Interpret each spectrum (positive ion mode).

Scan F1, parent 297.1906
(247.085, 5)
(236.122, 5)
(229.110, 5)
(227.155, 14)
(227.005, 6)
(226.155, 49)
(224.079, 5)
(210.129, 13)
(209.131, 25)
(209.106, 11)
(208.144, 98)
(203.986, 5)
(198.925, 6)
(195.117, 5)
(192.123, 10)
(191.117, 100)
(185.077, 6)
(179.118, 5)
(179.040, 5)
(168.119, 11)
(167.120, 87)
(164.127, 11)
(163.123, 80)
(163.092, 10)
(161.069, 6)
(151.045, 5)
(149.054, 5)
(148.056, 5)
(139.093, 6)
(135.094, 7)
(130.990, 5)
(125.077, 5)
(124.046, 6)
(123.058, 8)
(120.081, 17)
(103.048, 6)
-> Best ion formula, uncertain: C14H25N4O3+. This scan alone may not settle the call. Estimated probability 0.79. Retention 76 s.
Peaks:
  226.155 = C11H20N3O2+ (loss of C3H5NO)
  208.144 = C11H18N3O+ (loss of C3H7NO2)
  191.117 = C11H15N2O+ (loss of C3H10N2O2)
  179.118 = C10H15N2O+ (loss of C4H10N2O2)
  167.120 = C9H15N2O+ (loss of C5H10N2O2)
  163.123 = C10H15N2+ (loss of C4H10N2O3)
  120.081 = C8H10N+ (loss of C6H15N3O3)

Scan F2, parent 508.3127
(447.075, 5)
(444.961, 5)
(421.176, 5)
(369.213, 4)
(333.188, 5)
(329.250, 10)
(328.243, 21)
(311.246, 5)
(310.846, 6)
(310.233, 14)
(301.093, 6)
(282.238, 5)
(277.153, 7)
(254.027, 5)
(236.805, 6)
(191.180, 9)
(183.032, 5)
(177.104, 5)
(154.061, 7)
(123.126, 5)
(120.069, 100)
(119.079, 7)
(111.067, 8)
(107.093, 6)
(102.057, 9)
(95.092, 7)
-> Best ion formula, uncertain: C24H46NO10+. This scan alone may not settle the call. Much of the strong signal is not assigned to this ion. Retention 242 s.

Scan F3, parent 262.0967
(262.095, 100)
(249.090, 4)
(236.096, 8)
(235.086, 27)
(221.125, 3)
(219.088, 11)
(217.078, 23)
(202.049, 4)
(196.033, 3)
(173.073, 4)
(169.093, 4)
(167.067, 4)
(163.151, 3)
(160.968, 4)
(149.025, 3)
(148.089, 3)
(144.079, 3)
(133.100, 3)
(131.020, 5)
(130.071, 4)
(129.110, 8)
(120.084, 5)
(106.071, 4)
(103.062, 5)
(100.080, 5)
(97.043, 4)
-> Losses from the precursor: HCN to 235.086, CH3NO to 217.078. Retention 176 s.

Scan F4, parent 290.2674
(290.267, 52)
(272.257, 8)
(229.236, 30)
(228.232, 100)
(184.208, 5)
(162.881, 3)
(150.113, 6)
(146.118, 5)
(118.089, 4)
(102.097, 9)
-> Likely formula C16H35NO3 ([M+H]+, ion C16H36NO3+). This scan alone may not settle the call. Estimated probability 0.75. Retention 262 s.
Ranked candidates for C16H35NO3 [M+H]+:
  N,N-bis(2-hydroxyethyl)dodecan-1-amine oxide, CCCCCCCCCCCC[N+]([O-])(CCO)CCO, p=0.21
  2-[decyl-[2-(2-hydroxyethoxy)ethyl]amino]ethanol, CCCCCCCCCCN(CCO)CCOCCO, p=0.19
  1-[bis(2-hydroxyethyl)amino]dodecan-2-ol, CCCCCCCCCCC(O)CN(CCO)CCO, p=0.04
  none of these, p=0.56
Peaks:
  290.267 = precursor
  272.257 = C16H34NO2+ (loss of H2O)
  228.232 = C14H30NO+ (loss of C2H6O2)
  184.208 = C12H26N+ (loss of C4H10O3)
  150.113 = C6H16NO3+ (loss of C10H20)
  146.118 = C7H16NO2+ (loss of C9H20O)

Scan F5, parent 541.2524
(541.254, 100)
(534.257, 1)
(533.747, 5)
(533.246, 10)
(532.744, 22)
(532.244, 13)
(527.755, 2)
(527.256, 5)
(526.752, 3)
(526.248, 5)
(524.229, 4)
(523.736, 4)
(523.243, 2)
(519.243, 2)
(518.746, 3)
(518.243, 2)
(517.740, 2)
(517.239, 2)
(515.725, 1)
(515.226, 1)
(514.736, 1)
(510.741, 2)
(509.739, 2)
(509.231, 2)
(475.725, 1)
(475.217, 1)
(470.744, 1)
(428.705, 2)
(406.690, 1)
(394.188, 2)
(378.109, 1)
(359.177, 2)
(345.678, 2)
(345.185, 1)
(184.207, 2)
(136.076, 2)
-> Losses from the precursor: NH3 to 524.229, H2O to 523.243, CH4O to 509.231. Retention 275 s.

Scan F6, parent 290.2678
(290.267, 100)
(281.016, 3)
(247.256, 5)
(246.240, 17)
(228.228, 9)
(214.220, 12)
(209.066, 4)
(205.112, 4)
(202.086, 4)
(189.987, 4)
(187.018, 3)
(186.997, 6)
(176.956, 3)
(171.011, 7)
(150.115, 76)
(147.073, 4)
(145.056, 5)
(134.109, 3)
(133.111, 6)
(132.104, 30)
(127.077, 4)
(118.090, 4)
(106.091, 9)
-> The ion is C16H36NO3+. This scan alone may not settle the call. Much of the strong signal is not assigned to this ion. Retention 253 s.

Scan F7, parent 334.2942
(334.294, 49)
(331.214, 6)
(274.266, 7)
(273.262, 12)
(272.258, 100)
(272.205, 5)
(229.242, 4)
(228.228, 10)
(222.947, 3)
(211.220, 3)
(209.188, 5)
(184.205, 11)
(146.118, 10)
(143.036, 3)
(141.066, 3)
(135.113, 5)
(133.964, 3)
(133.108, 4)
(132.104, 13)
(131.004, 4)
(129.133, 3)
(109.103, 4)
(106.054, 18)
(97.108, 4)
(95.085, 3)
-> Fragments with one fitting formula: 132.104 C6H14NO2+. Candidate ion formulas, none certain: C18H40NO4+ 0.16. Retention 265 s.

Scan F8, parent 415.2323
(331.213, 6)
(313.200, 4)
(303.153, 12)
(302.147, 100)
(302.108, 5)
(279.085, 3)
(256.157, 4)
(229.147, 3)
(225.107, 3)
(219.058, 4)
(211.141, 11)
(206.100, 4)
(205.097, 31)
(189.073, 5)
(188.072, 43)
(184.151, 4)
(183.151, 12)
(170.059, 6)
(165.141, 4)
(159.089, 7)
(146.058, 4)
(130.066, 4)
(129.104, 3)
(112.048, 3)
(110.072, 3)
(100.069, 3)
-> The ion is C22H31N4O4+. Retention 202 s.

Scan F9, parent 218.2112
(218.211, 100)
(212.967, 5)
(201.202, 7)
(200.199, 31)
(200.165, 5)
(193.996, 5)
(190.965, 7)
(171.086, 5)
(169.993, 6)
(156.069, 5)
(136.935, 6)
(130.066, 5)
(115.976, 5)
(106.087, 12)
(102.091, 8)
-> Best ion formula, uncertain: C12H28NO2+. Retention 211 s.

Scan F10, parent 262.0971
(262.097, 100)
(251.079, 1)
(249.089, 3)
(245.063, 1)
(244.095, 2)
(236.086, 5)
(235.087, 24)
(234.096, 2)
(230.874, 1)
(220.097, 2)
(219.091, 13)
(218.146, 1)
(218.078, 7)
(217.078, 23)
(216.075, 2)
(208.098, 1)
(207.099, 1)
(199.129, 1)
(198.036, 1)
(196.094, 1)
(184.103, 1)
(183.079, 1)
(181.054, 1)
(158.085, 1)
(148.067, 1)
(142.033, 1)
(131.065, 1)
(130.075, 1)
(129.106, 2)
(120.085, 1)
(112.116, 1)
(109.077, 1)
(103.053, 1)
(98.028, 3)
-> Likely formula C16H11N3O ([M+H]+, ion C16H12N3O+). This scan alone may not settle the call. Estimated probability 0.74. Retention 174 s.
Peaks:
  262.097 = precursor
  235.087 = C15H11N2O+ (loss of HCN)
  219.091 = C15H11N2+ (loss of HNCO)
  217.078 = C15H9N2+ (loss of CH3NO)
  103.053 = C8H7+ (loss of C8H5N3O)

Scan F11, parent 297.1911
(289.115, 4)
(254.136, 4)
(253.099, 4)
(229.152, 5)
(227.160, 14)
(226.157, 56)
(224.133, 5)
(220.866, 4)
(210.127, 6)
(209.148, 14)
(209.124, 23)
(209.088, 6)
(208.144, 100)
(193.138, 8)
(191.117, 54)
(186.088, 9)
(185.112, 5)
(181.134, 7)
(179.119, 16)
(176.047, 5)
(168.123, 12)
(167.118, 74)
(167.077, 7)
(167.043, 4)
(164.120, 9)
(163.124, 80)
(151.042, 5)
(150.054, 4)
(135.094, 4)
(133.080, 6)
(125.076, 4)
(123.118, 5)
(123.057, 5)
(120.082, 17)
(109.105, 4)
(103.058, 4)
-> Best ion formula, uncertain: C14H25N4O3+. Estimated probability 0.80. Retention 78 s.
Peaks:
  208.144 = C11H18N3O+ (loss of C3H7NO2)
  191.117 = C11H15N2O+ (loss of C3H10N2O2)
  186.088 = C7H12N3O3+ (loss of C7H13N)
  181.134 = C10H17N2O+ (loss of C4H8N2O2)
  179.119 = C10H15N2O+ (loss of C4H10N2O2)
  167.118 = C9H15N2O+ (loss of C5H10N2O2)
  163.124 = C10H15N2+ (loss of C4H10N2O3)
  123.118 = C9H15+ (loss of C5H10N4O3)
  123.057 = C6H7N2O+ (loss of C8H18N2O2)
  120.082 = C8H10N+ (loss of C6H15N3O3)

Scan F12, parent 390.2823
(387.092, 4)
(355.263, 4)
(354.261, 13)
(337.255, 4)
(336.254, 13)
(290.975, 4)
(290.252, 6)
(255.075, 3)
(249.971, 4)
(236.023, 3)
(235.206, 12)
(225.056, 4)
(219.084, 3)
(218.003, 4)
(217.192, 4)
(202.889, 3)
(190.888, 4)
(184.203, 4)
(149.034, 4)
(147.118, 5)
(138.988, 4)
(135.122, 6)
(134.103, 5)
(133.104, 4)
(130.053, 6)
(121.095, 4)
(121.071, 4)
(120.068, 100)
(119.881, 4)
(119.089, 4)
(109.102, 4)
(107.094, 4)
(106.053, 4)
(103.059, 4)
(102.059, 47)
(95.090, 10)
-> Best ion formula, uncertain: C20H40NO6+. This scan alone may not settle the call. Much of the strong signal is not assigned to this ion. Retention 241 s.

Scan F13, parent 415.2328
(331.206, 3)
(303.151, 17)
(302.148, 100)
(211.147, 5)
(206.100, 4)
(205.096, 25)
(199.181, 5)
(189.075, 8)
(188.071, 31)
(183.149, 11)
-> [M+H]+ of C22H30N4O4; a weak lead is CCC(C)C(N)C(=O)N1CCCC1C(=O)NC(Cc1c[nH]c2ccccc12)C(=O)O or something close to it. Class: Carboxylic acids and derivatives. Estimated probability 0.52. Retention 200 s.
Ranked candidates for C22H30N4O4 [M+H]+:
  CCC(C)C(N)C(=O)N1CCCC1C(=O)NC(Cc1c[nH]c2ccccc12)C(=O)O, p=0.24
  CC(C)CC(N)C(=O)N1CCCC1C(=O)NC(Cc1c[nH]c2ccccc12)C(=O)O, p=0.16
  none of these, p=0.60
Peaks:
  302.148 = C16H20N3O3+ (loss of C6H11NO)
  211.147 = C16H19+
  199.181 = C11H23N2O+
  188.071 = C11H10NO2+
  183.149 = C10H19N2O+

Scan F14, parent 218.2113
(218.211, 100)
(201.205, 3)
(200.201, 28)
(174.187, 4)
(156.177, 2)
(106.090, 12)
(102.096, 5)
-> Likely formula C12H27NO2 ([M+H]+, ion C12H28NO2+). Class: Organonitrogen compounds. Estimated probability 0.85. Retention 209 s.
Ranked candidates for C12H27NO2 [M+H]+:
  2-[2-hydroxyethyl(octyl)amino]ethanol, CCCCCCCCN(CCO)CCO, p=0.43
  none of these, p=0.57
Peaks:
  218.211 = precursor
  200.201 = C12H26NO+ (loss of H2O)
  174.187 = C10H24NO+ (loss of C2H4O)
  156.177 = C10H22N+ (loss of C2H6O2)

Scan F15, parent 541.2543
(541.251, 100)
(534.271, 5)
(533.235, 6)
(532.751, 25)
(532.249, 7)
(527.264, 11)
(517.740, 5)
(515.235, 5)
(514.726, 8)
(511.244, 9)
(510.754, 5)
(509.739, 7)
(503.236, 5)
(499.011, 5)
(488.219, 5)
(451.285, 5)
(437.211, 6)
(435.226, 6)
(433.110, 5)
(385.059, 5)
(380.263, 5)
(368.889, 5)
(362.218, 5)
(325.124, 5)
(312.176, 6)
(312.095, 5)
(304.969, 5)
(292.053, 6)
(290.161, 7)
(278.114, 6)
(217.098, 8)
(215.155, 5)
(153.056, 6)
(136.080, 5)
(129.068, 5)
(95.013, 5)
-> Losses from the precursor: CH2O to 511.244. Fragments with one fitting formula: 95.013 C5H3O2+. Retention 274 s.

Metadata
Organism or sample type: Bacillus subtilis
Instrument: maXis
Strain: EA-CB0015
Genotype: morphotype S
Dataset: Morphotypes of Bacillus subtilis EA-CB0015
